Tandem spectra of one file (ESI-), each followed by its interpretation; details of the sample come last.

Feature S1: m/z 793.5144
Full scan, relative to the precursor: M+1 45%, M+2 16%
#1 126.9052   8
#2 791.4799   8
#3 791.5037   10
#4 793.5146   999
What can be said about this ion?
Ion formula C41H77O12S-; adduct and structure open. This scan alone may not settle the call. Retention 596 s.

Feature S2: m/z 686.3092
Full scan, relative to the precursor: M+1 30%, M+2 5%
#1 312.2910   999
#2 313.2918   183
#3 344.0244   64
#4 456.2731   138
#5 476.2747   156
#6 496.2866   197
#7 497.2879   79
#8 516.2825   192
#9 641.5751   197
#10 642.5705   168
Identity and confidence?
Ranked ion formulas (unconfirmed): C36H49NO10P- 0.28. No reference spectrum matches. Retention 597 s.

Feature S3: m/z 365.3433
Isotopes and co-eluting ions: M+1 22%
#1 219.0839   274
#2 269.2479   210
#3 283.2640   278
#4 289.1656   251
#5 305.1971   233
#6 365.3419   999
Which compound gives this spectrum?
Ion formula C24H45O2-; adduct and structure open. Retention 599 s.

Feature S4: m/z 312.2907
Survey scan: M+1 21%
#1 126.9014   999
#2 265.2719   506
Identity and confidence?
Tentative composition C19H38NO2-. This scan alone may not settle the call. Some main peaks are unassigned, so the spectrum may be mixed. Retention 597 s.

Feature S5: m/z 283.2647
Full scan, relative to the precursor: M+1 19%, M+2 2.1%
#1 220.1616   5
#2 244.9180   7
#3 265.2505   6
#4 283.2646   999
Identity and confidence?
Ion formula C18H35O2-; adduct and structure open. Retention 596 s.

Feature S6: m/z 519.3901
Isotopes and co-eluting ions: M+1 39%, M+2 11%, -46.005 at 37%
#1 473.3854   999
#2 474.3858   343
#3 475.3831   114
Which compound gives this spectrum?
Tentative composition C28H55O8-. Confidence 0.72. Retention 597 s.
Peak formulas, by exact mass: 473.3854 = C27H53O6- loss of CH2O2

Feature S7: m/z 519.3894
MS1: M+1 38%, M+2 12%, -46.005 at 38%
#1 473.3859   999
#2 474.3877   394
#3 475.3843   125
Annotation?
Tentative composition C28H55O8-. Confidence 0.72. Retention 599 s.
Peak formulas, by exact mass: 473.3859 = C27H53O6- loss of CH2O2

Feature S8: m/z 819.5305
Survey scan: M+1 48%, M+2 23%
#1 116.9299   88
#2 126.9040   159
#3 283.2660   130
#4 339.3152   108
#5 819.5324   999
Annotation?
Tentative composition C43H79O12S-. This scan alone may not settle the call. Retention 600 s.

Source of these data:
Sample origin: Asparagopsis taxiformis
Instrument: Bruker timsTOF
Time: Winter
Sampling year: 2022
Material: gametophyte thalli
This injection: sample source: sample; temp: 21
Title: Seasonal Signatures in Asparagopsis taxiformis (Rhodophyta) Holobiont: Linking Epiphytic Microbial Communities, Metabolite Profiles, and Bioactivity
